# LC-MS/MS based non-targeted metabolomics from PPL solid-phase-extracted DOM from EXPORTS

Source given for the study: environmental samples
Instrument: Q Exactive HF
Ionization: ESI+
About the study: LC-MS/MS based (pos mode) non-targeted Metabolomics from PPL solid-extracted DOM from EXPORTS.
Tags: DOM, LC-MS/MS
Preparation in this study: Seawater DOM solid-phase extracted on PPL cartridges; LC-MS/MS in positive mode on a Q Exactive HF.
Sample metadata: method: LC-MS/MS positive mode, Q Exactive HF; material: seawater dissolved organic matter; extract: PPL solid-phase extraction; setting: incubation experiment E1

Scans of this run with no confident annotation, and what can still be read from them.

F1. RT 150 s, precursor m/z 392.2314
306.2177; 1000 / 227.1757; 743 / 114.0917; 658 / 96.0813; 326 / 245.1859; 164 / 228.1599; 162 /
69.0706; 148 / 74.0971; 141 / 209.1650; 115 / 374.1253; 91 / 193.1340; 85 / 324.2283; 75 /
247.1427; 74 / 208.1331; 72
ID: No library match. No confident formula. By mass alone: 114.0917 C6H12NO+, 96.0813 C6H10N+, 74.0971 C4H12N+, 69.0706 C5H9+.

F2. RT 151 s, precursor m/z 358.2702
358.2711; 1000 (C18H36N3O4+ (precursor)) / 114.0917; 824 (C6H12NO+) / 228.1595; 787 (C12H22NO3+) / 245.1859; 502 (C12H25N2O3+) / 100.0761; 374 (C5H10NO+) / 115.0757; 314 (C6H11O2+) /
341.2433; 261 / 132.1021; 252 (C6H14NO2+) / 227.1757; 248 (C12H23N2O2+) / 96.0812; 199 (C6H10N+) / 340.2593; 114 / 74.0972; 95 (C4H12N+) /
209.1650; 93 (C12H21N2O+) / 69.0706; 75 (C5H9+)
ID: [M+H]+ of C18H35N3O4; best candidate, uncertain: 6-[6-(6-aminohexanoylamino)hexanoylamino]hexanoic acid, NCCCCCC(=O)NCCCCCC(=O)NCCCCCC(=O)O. Confidence 0.69.
Chance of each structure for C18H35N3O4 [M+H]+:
69% 6-[6-(6-aminohexanoylamino)hexanoylamino]hexanoic acid, NCCCCCC(=O)NCCCCCC(=O)NCCCCCC(=O)O
31% not listed

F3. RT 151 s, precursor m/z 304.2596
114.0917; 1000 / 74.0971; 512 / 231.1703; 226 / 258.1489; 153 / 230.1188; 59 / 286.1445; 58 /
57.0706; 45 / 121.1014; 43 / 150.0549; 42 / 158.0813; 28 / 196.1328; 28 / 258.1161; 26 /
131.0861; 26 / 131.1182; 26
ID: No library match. Tentative formulas, best first: C15H34N3O3+ (score 0.30, explains 56%). By mass alone: 114.0917 C6H12NO+, 74.0971 C4H12N+.

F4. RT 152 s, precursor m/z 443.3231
225.1598; 1000 (C12H21N2O2+) / 114.0916; 189 (C6H12NO+) / 208.1332; 155 (C12H18NO2+) / 74.0970; 149 (C4H12N+) / 112.0761; 86 (C6H10NO+) / 131.1179; 74 (C6H15N2O+) /
242.1867; 65 (C12H24N3O2+) / 224.1754; 58 / 96.0814; 51 (C6H10N+) / 200.1651; 44 (C11H22NO2+) / 113.1079; 40 (C6H13N2+) / 111.0921; 40 /
207.1493; 38 / 370.2343; 37
ID: Likely formula C22H42N4O5 ([M+H]+, ion C22H43N4O5+). A better scan would help confirm this. Confidence 0.89.
Chance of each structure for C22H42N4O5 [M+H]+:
13% NCCCCCCNC(=O)CCCCC(=O)NCCCCCCNC(=O)CCC(=O)O (in silico)
87% not listed

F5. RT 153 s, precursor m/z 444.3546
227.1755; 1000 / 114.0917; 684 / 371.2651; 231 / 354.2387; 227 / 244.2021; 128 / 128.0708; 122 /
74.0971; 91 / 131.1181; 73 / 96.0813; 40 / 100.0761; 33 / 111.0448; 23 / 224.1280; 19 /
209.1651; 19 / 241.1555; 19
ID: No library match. No confident formula. By mass alone: 131.1181 C6H15N2O+, 128.0708 C6H10NO2+, 114.0917 C6H12NO+, 74.0971 C4H12N+.

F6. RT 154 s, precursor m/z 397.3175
397.3174; 1000 (C21H41N4O3+ (precursor)) / 154.1227; 575 (C9H16NO+) / 114.0916; 486 (C6H12NO+) / 284.2332; 358 / 171.1493; 300 (C9H19N2O+) / 267.2069; 292 (C15H27N2O2+) /
227.1754; 219 (C12H23N2O2+) / 96.0812; 147 (C6H10N+) / 209.1653; 115 (C12H21N2O+) / 380.2881; 103 / 217.8076; 90 / 74.0971; 85 (C4H12N+) /
333.1005; 77 / 379.3069; 74
ID: Likely formula C21H40N4O3 ([M+H]+, ion C21H41N4O3+). Confidence 0.89.

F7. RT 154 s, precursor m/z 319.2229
74.0971; 1000 (C4H12N+) / 114.0917; 643 (C6H12NO+) / 228.1232; 404 / 210.1127; 190 / 246.1340; 159 (C11H20NO5+ loss of C4H11N) / 96.0813; 134 (C6H10N+) /
57.0706; 92 (C4H9+) / 114.0554; 83 (C5H8NO2+) / 182.1180; 64 / 200.1279; 51 (C10H18NO3+) / 97.0651; 37 / 273.1161; 35 /
192.1021; 30 / 227.1055; 28
ID: Likely formula C15H27NO5 ([M+NH4]+, ion C15H31N2O5+). Confidence 0.80.
Chance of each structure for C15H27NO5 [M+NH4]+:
10% CC(C)(C)OC(=O)CCCC(=O)NCCCCCC(=O)O
90% not listed

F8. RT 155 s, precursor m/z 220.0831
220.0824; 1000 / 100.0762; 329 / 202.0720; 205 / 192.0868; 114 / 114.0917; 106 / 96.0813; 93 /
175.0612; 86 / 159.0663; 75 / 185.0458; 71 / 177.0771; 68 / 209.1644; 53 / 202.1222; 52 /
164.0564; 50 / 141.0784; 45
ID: Likely formula C9H9N5O2 ([M+H]+, ion C9H10N5O2+).

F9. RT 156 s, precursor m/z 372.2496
114.0917; 1000 (C6H12NO+) / 241.1548; 707 (C12H21N2O3+) / 96.0813; 678 (C6H10N+) / 372.2492; 636 (C18H34N3O5+ (precursor)) / 195.1494; 409 (C11H19N2O+) / 355.2213; 383 /
100.0761; 234 (C5H10NO+) / 242.1755; 174 (C13H24NO3+) / 223.1443; 148 (C12H19N2O2+) / 227.1756; 147 (C12H23N2O2+) / 259.2017; 125 (C13H27N2O3+) / 69.0705; 124 (C5H9+) /
128.1072; 108 (C7H14NO+) / 82.0657; 94 (C5H8N+)
ID: Likely formula C18H33N3O5 ([M+H]+, ion C18H34N3O5+). Confidence 0.86.

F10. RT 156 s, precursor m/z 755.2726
109.0288; 1000 (C6H5O2+) / 210.0763; 742 (C10H12NO4+) / 168.0656; 616 (C8H10NO3+) / 138.0551; 454 (C7H8NO2+) / 150.0551; 424 (C8H8NO2+) / 126.0551; 419 (C6H8NO2+) /
127.0392; 350 (C6H7O3+) / 81.0341; 300 (C5H5O+) / 108.0447; 162 (C6H6NO+) / 97.0288; 147 (C5H5O2+) / 187.0602; 137 (C8H11O5+) / 169.0498; 115 (C8H9O4+) /
246.0974; 100 (C10H16NO6+) / 247.0815; 68 (C10H15O7+)
ID: Tentative composition C30H47N2O20+. Confidence 0.55.

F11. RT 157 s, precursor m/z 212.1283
152.1070; 1000 (C9H14NO+ loss of C2H4O2) / 194.1177; 371 (C11H16NO2+ loss of H2O) / 98.0605; 270 (C5H8NO+) / 176.1071; 233 (C11H14NO+ loss of 2 H2O) / 114.0917; 161 (C6H12NO+ loss of C5H6O2) / 110.0604; 148 (C6H8NO+) /
69.0705; 140 (C5H9+) / 55.0186; 63 (C3H3O+) / 170.1176; 58 (C9H16NO2+ loss of C2H2O) / 166.1227; 56 (C10H16NO+ loss of CH2O2) / 212.1285; 45 (C11H18NO3+ (precursor)) / 96.0813; 42 (C6H10N+) /
97.0653; 41 (C6H9O+) / 84.0813; 41 (C5H10N+)
ID: Likely formula C11H17NO3 ([M+H]+, ion C11H18NO3+). Confidence 0.86.
Chance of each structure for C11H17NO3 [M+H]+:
18% 6-(pent-4-ynoylamino)hexanoic acid, C#CCCC(=O)NCCCCCC(=O)O
82% not listed

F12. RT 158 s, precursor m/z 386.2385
114.0917; 1000 / 103.0395; 380 (C4H7O3+) / 74.0971; 279 / 89.0603; 233 (C4H9O2+) / 133.0864; 174 (C6H13O3+) / 111.0444; 159 (C6H7O2+) /
128.0703; 142 / 87.0444; 142 (C4H7O2+) / 131.1177; 133 / 241.1542; 120 / 110.0601; 118 / 96.0810; 110 /
219.7722; 106 / 220.0964; 100
ID: Tentative composition C16H36NO9+. A better scan would help confirm this. Confidence 0.83.

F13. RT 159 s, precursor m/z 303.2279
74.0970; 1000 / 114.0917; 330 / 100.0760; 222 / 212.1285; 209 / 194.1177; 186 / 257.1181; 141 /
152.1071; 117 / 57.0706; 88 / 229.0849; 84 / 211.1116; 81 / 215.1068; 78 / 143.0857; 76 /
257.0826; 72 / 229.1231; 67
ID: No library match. Tentative formulas, best first: C15H31N2O4+ (score 0.32, explains 37%). By mass alone: 114.0917 C6H12NO+, 100.0760 C5H10NO+, 74.0970 C4H12N+.

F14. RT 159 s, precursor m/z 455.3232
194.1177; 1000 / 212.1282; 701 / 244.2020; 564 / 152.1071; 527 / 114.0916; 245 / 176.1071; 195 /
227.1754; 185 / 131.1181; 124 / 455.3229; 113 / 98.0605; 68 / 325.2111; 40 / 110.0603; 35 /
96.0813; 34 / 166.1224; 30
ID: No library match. No confident formula. By mass alone: 152.1071 C9H14NO+, 131.1181 C6H15N2O+, 114.0916 C6H12NO+, 98.0605 C5H8NO+.

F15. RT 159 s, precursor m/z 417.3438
114.0917; 1000 (C6H12NO+) / 326.2438; 568 / 244.2021; 556 (C12H26N3O2+) / 227.1756; 310 (C12H23N2O2+) / 327.2281; 243 / 131.1181; 193 (C6H15N2O+) /
344.2546; 145 (C17H34N3O4+ loss of C4H11N) / 228.1599; 91 (C12H22NO3+) / 74.0971; 87 (C4H12N+) / 96.0813; 65 (C6H10N+) / 219.1120; 65 / 210.1124; 58 (C11H16NO3+) /
214.1441; 49 (C11H20NO3+) / 182.1179; 33
ID: Tentative composition C21H45N4O4+. This ion alone may not settle the call. Confidence 0.85.

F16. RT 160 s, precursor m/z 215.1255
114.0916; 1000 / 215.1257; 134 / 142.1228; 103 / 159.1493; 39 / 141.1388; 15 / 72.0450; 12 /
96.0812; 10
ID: Tentative composition C9H20NaO4+. This ion alone may not settle the call. Much of the strong signal is not assigned to this ion.

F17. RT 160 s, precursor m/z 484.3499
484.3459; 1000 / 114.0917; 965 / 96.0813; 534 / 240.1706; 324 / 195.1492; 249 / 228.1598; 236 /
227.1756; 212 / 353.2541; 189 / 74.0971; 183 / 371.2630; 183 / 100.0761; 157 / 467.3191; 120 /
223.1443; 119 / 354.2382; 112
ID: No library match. No confident formula. By mass alone: 114.0917 C6H12NO+, 100.0761 C5H10NO+, 96.0813 C6H10N+, 74.0971 C4H12N+.

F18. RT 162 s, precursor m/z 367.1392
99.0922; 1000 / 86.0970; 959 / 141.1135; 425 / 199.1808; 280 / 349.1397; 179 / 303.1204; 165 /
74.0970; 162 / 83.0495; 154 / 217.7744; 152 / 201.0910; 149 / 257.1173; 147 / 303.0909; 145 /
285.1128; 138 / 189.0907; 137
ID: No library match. No confident formula. By mass alone: 141.1135 C6H13N4+, 99.0922 C5H11N2+, 86.0970 C5H12N+, 83.0495 C5H7O+, 74.0970 C4H12N+.

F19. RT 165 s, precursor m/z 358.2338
114.0916; 1000 (C6H12NO+) / 227.1754; 349 (C12H23N2O2+) / 228.1595; 127 (C12H22NO3+) / 131.1180; 96 (C6H15N2O+) / 214.1438; 56 (C11H20NO3+) / 96.0813; 54 (C6H10N+) /
100.0761; 50 (C5H10NO+) / 340.2231; 47 / 210.1128; 37 / 69.0706; 33 / 244.2021; 27 / 114.0557; 25 /
97.0651; 17 / 228.1235; 13
ID: Likely formula C17H31N3O5 ([M+H]+, ion C17H32N3O5+). Confidence 0.80.
Chance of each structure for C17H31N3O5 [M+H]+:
16% NC(=O)CCCCCNC(=O)CCCCCNC(=O)CCCC(=O)O (in silico)
84% not listed

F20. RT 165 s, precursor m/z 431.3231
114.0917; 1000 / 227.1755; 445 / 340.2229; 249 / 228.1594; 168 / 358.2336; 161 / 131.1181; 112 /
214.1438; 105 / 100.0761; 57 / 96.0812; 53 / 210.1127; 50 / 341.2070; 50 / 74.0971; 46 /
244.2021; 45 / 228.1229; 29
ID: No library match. No confident formula. By mass alone: 131.1181 C6H15N2O+, 114.0917 C6H12NO+, 100.0761 C5H10NO+, 96.0812 C6H10N+.

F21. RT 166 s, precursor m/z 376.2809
114.0917; 1000 (C6H12NO+) / 242.1387; 302 / 74.0971; 179 (C4H12N+) / 143.1181; 112 (C7H15N2O+) / 271.1659; 73 / 224.1283; 35 /
96.0812; 20 / 115.0949; 20 / 227.1475; 19 / 214.1444; 18 / 111.0444; 15 / 101.0602; 14 /
206.1185; 13 / 126.0915; 13
ID: Tentative composition C18H38N3O5+. This ion alone may not settle the call. Confidence 0.65.

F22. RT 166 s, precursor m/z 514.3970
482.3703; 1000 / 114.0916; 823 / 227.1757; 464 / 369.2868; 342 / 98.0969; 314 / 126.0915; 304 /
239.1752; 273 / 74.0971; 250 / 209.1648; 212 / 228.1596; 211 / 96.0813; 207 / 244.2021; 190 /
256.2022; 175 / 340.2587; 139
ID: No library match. No confident formula. By mass alone: 126.0915 C7H12NO+, 114.0916 C6H12NO+, 98.0969 C6H12N+, 96.0813 C6H10N+, 74.0971 C4H12N+.

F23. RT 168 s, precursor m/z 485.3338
114.0917; 1000 (C6H12NO+) / 485.3335; 845 (C24H45N4O6+ (precursor)) / 228.1595; 672 (C12H22NO3+) / 467.3228; 625 / 245.1861; 341 (C12H25N2O3+) / 224.1283; 316 (C12H18NO3+) /
206.1177; 315 (C12H16NO2+) / 205.1339; 287 (C12H17N2O+) / 223.1443; 286 (C12H19N2O2+) / 96.0814; 257 (C6H10N+) / 358.2699; 253 / 227.1755; 234 (C12H23N2O2+) /
336.2275; 207 / 449.3125; 206 (C24H41N4O4+ loss of 2 H2O)
ID: Likely formula C24H44N4O6 ([M+H]+, ion C24H45N4O6+). Class: Carboxylic acids and derivatives. A better scan would help confirm this. Confidence 0.81.

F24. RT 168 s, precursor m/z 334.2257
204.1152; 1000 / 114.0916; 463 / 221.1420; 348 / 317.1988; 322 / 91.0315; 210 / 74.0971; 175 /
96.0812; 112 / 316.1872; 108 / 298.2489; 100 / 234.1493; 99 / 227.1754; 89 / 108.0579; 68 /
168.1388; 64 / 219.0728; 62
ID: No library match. Tentative formulas, best first: C16H33ClN3O2+ (score 0.11, explains 63%). By mass alone: 168.1388 C10H18NO+, 114.0916 C6H12NO+, 96.0812 C6H10N+, 74.0971 C4H12N+.

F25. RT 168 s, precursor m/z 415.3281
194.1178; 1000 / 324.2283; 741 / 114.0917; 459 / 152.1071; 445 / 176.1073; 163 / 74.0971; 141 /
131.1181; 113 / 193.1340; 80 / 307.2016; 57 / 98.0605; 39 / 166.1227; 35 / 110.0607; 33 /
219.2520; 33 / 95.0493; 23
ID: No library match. No confident formula. By mass alone: 152.1071 C9H14NO+, 131.1181 C6H15N2O+, 114.0917 C6H12NO+, 74.0971 C4H12N+.

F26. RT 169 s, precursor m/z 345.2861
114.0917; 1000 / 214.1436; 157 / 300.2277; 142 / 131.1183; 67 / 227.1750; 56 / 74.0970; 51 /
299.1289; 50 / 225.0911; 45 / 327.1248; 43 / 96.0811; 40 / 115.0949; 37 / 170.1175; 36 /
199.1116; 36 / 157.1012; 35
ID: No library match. Tentative formulas, best first: C17H37N4O3+ (score 0.16, explains 51%). By mass alone: 131.1183 C6H15N2O+, 114.0917 C6H12NO+, 74.0970 C4H12N+.

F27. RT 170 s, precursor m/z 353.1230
114.0917; 1000 / 335.1182; 756 / 289.1099; 646 / 201.0910; 623 (C13H13O2+) / 243.1024; 589 (C15H15O3+) / 74.0972; 554 /
173.0965; 528 (C12H13O+) / 307.1235; 487 / 159.0801; 471 (C11H11O+) / 222.1123; 446 / 261.1147; 441 / 157.1008; 440 (C12H13+) /
175.0752; 434 (C11H11O2+) / 247.0936; 428
ID: Tentative composition C17H21O8+. This ion alone may not settle the call. Confidence 0.68.

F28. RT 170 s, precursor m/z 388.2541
89.0602; 1000 (C4H9O2+ from *CCOCCO) / 133.0860; 453 (C6H13O3+ from *CCOCCOCCO) / 114.0916; 114 / 177.1122; 105 (C8H17O4+ from *CCOCCOCCOCCO) / 87.0446; 44 (C4H7O2+) / 74.0971; 40 /
244.1543; 30 / 371.2272; 29 / 259.2018; 27 / 242.1747; 23 / 130.0860; 17 / 146.1174; 17 /
107.0707; 17 / 112.0763; 16
ID: Likely Octaethylene glycol, OCCOCCOCCOCCOCCOCCOCCOCCO (C16H34O9, [M+NH4]+). Class: Organooxygen compounds. Confidence 0.90.
Chance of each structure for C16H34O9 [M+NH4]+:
90% Octaethylene glycol, OCCOCCOCCOCCOCCOCCOCCOCCO
10% not listed

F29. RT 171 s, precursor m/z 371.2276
89.0602; 1000 (C4H9O2+ from *CCOCCO) / 114.0917; 308 / 133.0861; 299 (C6H13O3+ from *CCOCCOCCO) / 226.1438; 99 / 112.0760; 89 / 244.1542; 54 /
74.0971; 52 / 130.0864; 52 / 87.0447; 46 (C4H7O2+) / 177.1127; 42 (C8H17O4+ from *CCOCCOCCOCCO) / 96.0814; 22 / 182.1541; 21 /
69.0705; 19 / 107.0709; 19
ID: Likely Octaethylene glycol, OCCOCCOCCOCCOCCOCCOCCOCCO (C16H34O9, [M+H]+). Class: Organooxygen compounds. Confidence 0.85.
Chance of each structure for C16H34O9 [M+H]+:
85% Octaethylene glycol, OCCOCCOCCOCCOCCOCCOCCOCCO
15% not listed
